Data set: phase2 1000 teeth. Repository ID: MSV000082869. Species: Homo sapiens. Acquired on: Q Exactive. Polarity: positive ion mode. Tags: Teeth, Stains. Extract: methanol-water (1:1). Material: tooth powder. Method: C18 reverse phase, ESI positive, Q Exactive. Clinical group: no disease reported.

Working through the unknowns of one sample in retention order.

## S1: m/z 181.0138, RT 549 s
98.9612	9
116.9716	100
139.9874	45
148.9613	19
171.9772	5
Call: Reads as inorganic or metal-containing ion. Estimated probability 0.80.

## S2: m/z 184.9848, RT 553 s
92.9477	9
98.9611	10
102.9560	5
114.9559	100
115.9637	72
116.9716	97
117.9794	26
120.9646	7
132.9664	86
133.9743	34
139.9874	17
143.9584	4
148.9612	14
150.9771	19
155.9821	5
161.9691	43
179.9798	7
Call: Reads as inorganic or metal-containing ion. Estimated probability 0.80.

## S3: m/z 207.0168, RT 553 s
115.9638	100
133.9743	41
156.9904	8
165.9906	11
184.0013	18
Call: Reads as inorganic or metal-containing ion. A better scan would help confirm this. Estimated probability 0.78.

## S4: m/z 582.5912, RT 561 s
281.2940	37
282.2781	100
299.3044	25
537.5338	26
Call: [M+NH4]+ of C36H72N2O2; a weak lead is N-[2-(hexadecanoylamino)ethyl]octadecanamide, CCCCCCCCCCCCCCCCCC(=O)NCCNC(=O)CCCCCCCCCCCCCCC or something close to it. Estimated probability 0.65.
Fragment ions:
281.2940 C18H37N2+
282.2781 C18H36NO+
299.3044 C18H39N2O+
537.5338 C34H69N2O2+ (C2H7N lost)
Chance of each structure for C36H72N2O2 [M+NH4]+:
N-[2-(hexadecanoylamino)ethyl]octadecanamide, CCCCCCCCCCCCCCCCCC(=O)NCCNC(=O)CCCCCCCCCCCCCCC: 0.65
other: 0.35

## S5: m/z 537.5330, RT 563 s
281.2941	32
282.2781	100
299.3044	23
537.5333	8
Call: Likely N-[2-(hexadecanoylamino)ethyl]hexadecanamide, CCCCCCCCCCCCCCCC(=O)NCCNC(=O)CCCCCCCCCCCCCCC or a close isomer (C34H68N2O2, [M+H]+). Estimated probability 0.73.
Fragment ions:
281.2941 C18H37N2+
282.2781 C18H36NO+
299.3044 C18H39N2O+
537.5333 C34H69N2O2+ (precursor)
Chance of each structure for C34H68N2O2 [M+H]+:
N-[2-(hexadecanoylamino)ethyl]hexadecanamide, CCCCCCCCCCCCCCCC(=O)NCCNC(=O)CCCCCCCCCCCCCCC: 0.73
2-hexyl-N-[2-(2-hexyldecanoylamino)ethyl]decanamide, CCCCCCCCC(CCCCCC)C(=O)NCCNC(=O)C(CCCCCC)CCCCCCCC: 0.04
other: 0.23

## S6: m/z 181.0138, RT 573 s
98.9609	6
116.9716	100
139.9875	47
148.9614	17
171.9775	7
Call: Reads as inorganic or metal-containing ion. Estimated probability 0.80.

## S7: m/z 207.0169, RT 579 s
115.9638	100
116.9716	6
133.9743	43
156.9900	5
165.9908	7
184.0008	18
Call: Reads as inorganic or metal-containing ion. A better scan would help confirm this. Estimated probability 0.78.

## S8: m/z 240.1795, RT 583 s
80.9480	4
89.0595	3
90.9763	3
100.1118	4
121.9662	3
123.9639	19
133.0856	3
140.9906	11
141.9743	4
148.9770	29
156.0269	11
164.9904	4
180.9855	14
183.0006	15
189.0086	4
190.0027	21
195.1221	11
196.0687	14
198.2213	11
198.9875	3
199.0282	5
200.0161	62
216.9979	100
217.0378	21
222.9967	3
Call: The ion is C10H26NO5+. A better scan would help confirm this. Some main peaks are unassigned, so the spectrum may be mixed.
